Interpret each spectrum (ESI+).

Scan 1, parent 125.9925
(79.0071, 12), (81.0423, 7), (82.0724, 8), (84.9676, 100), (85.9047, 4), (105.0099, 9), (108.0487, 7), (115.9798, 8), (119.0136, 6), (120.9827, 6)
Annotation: Reads as inorganic or metal-containing ion. This scan alone may not settle the call. Eluted at 2.9 min.

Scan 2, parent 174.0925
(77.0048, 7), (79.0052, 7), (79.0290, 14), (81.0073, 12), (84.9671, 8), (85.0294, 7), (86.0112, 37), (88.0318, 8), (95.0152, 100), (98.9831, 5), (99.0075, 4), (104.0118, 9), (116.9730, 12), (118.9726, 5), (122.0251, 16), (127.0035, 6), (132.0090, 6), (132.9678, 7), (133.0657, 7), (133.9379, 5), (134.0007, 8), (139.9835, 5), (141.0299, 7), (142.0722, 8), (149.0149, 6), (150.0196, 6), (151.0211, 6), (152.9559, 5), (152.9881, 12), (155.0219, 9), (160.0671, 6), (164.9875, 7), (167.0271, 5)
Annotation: No annotation. Eluted at 2.9 min.

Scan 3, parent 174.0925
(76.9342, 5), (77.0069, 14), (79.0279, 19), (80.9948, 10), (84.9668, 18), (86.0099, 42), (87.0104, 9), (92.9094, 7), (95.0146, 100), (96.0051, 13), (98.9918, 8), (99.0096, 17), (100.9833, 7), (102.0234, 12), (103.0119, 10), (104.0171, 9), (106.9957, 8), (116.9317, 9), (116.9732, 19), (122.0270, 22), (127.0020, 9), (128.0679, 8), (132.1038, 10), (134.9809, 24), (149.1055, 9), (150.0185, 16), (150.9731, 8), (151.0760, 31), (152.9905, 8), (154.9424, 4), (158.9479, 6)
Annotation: No confident match or formula. Eluted at 3.0 min.

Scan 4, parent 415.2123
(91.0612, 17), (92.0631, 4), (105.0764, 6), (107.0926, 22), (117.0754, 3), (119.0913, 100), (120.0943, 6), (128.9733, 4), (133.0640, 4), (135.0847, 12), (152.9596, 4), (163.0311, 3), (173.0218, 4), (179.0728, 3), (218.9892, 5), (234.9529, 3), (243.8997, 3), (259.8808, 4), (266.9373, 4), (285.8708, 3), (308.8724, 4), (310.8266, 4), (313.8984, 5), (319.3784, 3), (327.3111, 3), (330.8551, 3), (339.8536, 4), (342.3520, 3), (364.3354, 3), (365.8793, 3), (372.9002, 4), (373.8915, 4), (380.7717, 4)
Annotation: C24H31O6+; most likely C24H30O6 as [M+H]+. No structure assigned. Eluted at 3.3 min.

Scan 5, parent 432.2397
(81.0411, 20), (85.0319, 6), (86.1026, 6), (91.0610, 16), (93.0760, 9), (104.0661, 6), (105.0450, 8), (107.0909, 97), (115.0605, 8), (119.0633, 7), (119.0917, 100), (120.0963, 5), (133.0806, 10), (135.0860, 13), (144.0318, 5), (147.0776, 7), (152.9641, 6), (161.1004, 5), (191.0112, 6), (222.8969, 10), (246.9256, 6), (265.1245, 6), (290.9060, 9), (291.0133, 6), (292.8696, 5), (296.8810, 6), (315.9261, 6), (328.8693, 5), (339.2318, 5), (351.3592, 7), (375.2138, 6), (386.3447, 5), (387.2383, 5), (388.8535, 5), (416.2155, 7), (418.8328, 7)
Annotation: Ion formula probably C24H34NO6+. Eluted at 3.3 min.

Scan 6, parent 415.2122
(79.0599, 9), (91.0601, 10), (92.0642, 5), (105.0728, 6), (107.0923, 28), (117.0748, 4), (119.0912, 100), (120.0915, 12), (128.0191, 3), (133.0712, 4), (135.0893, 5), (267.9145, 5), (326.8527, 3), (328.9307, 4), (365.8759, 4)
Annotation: C24H31O6+; most likely C24H30O6 as [M+H]+. No structure assigned. Eluted at 3.3 min.

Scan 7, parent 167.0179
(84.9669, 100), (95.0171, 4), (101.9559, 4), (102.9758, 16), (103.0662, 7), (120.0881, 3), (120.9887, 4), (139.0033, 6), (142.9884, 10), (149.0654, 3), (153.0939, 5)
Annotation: Reads as inorganic or metal-containing ion. Eluted at 3.3 min.

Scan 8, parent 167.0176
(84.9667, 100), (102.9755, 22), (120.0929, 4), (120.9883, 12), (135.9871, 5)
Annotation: Reads as inorganic or metal-containing ion. Eluted at 3.3 min.

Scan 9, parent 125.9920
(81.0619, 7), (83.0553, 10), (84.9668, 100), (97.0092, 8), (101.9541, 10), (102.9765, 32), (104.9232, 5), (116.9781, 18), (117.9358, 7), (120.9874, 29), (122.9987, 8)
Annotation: Reads as inorganic or metal-containing ion. Eluted at 3.4 min.

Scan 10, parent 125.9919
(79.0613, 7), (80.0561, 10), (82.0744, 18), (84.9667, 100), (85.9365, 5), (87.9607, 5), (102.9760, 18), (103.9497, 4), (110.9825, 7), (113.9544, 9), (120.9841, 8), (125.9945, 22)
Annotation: Reads as inorganic or metal-containing ion. Eluted at 3.4 min.

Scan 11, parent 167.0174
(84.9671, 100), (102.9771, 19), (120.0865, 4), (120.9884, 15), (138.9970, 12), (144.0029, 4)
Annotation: Reads as inorganic or metal-containing ion. Eluted at 3.5 min.

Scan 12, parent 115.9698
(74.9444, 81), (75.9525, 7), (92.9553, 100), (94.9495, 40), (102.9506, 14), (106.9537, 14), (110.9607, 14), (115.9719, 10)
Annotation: Reads as inorganic or metal-containing ion. Eluted at 3.5 min.

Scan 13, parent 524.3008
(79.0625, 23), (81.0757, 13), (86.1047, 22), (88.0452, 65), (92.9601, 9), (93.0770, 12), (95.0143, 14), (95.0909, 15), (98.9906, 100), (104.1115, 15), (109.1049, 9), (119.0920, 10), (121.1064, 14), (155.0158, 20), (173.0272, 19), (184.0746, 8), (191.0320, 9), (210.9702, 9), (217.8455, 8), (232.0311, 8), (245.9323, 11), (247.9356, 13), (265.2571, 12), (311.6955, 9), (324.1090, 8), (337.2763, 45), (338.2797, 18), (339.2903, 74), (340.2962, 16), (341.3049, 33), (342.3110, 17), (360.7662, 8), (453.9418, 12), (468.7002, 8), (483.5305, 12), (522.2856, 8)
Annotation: Ion formula C24H47NO9P+; adduct and structure open. Eluted at 3.5 min.

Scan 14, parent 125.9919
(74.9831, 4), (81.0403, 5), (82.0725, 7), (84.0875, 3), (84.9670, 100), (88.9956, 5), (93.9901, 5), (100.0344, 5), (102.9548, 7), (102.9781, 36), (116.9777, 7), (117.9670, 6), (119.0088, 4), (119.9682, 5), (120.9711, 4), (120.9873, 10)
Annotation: Reads as inorganic or metal-containing ion. Eluted at 3.6 min.

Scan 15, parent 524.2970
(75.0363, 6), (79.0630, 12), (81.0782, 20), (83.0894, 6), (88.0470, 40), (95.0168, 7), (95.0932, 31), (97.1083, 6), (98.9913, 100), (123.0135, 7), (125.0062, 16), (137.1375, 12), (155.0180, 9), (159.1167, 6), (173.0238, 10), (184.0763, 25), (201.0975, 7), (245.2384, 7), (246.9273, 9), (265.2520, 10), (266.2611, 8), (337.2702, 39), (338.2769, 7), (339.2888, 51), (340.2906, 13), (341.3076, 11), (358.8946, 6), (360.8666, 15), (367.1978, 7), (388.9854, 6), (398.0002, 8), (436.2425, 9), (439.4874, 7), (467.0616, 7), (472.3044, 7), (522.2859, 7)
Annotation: Ion formula probably C24H47NO9P+. This scan alone may not settle the call. Eluted at 3.6 min.

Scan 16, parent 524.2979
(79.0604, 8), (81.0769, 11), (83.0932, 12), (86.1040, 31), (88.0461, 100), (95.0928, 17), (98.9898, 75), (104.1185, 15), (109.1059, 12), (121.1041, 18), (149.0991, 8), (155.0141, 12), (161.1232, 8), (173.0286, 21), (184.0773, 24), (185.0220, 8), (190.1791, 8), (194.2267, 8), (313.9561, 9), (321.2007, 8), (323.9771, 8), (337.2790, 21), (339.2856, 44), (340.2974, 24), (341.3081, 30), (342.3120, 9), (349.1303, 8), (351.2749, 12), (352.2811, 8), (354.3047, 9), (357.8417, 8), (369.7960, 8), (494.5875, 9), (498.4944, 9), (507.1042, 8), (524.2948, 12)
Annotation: Ion formula C24H47NO9P+; adduct and structure open. Much of the strong signal is not assigned to this ion. Eluted at 3.6 min.

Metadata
MS platform: impact
Method: LC-MS C18 positive ESI, maXis Impact
Run type: blank
MassIVE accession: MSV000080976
